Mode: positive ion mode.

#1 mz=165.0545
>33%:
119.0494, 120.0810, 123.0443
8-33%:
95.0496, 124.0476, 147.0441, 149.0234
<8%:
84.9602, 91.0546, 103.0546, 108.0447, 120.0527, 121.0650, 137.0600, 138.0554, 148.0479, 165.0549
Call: Neutral losses: H2O to 147.0441, C2H2O to 123.0443, CH2O2 to 119.0494. Fragments with one fitting formula: 123.0443 C7H7O2+, 95.0496 C6H7O+. No confident formula. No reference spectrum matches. Retention time: 132 s. Collision energy 30.

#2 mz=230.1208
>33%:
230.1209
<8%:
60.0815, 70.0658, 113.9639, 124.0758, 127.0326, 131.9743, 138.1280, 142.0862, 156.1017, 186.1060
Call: Fragments with one fitting formula: 142.0862 C7H12NO2+, 138.1280 C9H16N+, 124.0758 C7H10NO+, 70.0658 C4H8N+. Commonly read as 70.0658 (proline immonium), though other structures fit. No confident formula. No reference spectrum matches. Retention time: 130 s. Collision energy 30.

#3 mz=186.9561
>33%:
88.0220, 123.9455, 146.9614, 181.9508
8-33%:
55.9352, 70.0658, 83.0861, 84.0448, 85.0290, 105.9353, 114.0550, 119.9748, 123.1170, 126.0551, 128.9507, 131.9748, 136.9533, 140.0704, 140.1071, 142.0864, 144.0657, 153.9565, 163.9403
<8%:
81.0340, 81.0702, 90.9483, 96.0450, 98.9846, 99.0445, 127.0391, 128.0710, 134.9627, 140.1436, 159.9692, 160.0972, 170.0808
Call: Likely iron adduct ion: FeC4H5NO4+. The spectrum may be mixed. Retention time: 133 s. Collision energy 30.

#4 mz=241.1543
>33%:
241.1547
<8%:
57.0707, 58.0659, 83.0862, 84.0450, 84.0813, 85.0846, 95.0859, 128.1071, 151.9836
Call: Best ion formula, uncertain: C12H21N2O3+. Retention time: 130 s. Collision energy 30.
Annotated peaks: 57.0707: C4H9+ | 58.0659: C3H8N+ | 83.0862: C6H11+ | 84.0450: C4H6NO+ | 84.0813: C5H10N+ | 95.0859: C7H11+ | 128.1071: C7H14NO+ | 241.1547: C12H21N2O3+ precursor

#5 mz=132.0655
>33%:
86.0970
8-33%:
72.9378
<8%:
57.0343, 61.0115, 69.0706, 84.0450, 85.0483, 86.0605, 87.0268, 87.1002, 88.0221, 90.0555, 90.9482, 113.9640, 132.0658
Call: Ion formula C5H10NO3+; adduct and structure open. Much of the strong signal is not assigned to this ion. The spectrum may be mixed. Retention time: 130 s. Collision energy 30.

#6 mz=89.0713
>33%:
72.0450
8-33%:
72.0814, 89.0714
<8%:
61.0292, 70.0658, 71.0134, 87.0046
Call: Neutral losses: NH3 to 72.0450. Fragments with one fitting formula: 72.0450 C3H6NO+. No confident formula. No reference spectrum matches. Retention time: 132 s. Collision energy 30.

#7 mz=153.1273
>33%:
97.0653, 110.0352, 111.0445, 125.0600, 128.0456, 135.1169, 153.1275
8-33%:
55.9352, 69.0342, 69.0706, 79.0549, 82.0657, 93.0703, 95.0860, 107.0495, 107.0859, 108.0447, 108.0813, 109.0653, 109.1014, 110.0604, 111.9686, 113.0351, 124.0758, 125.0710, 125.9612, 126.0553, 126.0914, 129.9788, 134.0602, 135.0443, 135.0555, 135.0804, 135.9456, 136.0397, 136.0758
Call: Ion formula C10H17O+; adduct and structure open. The spectrum may be mixed. Retention time: 143 s. Collision energy 30.

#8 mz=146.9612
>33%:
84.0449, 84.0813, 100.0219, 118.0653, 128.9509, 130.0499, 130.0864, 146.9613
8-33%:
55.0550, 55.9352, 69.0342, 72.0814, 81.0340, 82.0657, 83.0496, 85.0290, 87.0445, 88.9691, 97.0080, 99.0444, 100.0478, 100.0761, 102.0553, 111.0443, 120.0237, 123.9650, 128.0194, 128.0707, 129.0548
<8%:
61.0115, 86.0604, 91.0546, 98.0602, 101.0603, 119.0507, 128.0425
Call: Neutral losses: H2O to 128.9509. No confident formula. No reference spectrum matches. The spectrum may be mixed. Retention time: 140 s. Collision energy 30.

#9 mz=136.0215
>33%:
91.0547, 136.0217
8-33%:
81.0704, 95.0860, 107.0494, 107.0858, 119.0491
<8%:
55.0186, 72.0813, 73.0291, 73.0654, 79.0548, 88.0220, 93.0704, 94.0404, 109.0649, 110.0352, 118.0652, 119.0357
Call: Best ion formula, uncertain: C7H6NS+. This spectrum alone may not be enough to confirm it. The spectrum may be mixed. Retention time: 135 s. Collision energy 30.

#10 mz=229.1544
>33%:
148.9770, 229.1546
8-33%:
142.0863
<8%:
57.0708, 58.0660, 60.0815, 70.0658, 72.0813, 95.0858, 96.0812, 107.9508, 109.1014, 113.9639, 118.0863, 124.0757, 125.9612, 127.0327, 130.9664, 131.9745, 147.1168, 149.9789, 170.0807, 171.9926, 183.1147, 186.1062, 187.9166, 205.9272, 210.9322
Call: Best ion formula, uncertain: C11H21N2O3+. A better scan would help confirm this. Retention time: 137 s. Collision energy 30.

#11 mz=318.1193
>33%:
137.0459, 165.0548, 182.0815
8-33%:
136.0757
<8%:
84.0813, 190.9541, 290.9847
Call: Ranked ion formulas (unconfirmed): C14H16N5O4+ (80% of fragment height). The first would be C14H15N5O4 as [M+H]+. Assuming C14H16N5O4+: main product ions: 182.0815 C9H12NO3+, 165.0548 C9H9O3+, 137.0459 C5H5N4O+, 136.0757 C8H10NO+. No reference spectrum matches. Retention time: 130 s. Collision energy 30.

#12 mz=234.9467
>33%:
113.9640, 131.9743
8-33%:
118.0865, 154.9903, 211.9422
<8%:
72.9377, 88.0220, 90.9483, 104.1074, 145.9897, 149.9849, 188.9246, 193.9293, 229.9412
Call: Reads as inorganic or metal-containing ion. Retention time: 134 s. Collision energy 30.

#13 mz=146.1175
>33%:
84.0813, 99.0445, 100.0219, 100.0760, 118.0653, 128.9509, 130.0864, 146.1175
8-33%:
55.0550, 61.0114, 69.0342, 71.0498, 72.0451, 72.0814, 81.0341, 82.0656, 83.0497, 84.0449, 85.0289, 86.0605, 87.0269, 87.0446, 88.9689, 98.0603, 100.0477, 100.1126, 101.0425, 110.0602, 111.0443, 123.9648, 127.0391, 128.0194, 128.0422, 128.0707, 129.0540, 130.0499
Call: Best ion formula, uncertain: C7H16NO2+. The spectrum may be mixed. Retention time: 140 s. Collision energy 30.

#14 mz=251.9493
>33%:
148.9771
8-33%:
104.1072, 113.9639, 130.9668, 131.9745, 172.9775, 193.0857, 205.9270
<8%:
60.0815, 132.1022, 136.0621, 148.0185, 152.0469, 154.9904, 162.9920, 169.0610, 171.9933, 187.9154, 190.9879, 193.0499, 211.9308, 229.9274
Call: No confident formula. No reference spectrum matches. The spectrum may be mixed. Retention time: 133 s. Collision energy 30.

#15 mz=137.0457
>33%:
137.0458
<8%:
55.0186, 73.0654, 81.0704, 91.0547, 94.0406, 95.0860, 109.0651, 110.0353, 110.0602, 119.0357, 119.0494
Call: Ion formula C5H5N4O+; adduct and structure open. Retention time: 136 s. Collision energy 30.

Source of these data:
Source: Mus musculus
Instrument: Thermo Q Exactive Orbitrap
This injection: strain: C57BL/6; method: positive mode; time: day 21 after surgery; material: kidney; treatment: unilateral ischemia-reperfusion (UIR); chromatography: Reversed phase; ACQUITY UPLC® HSS T3 column
Title: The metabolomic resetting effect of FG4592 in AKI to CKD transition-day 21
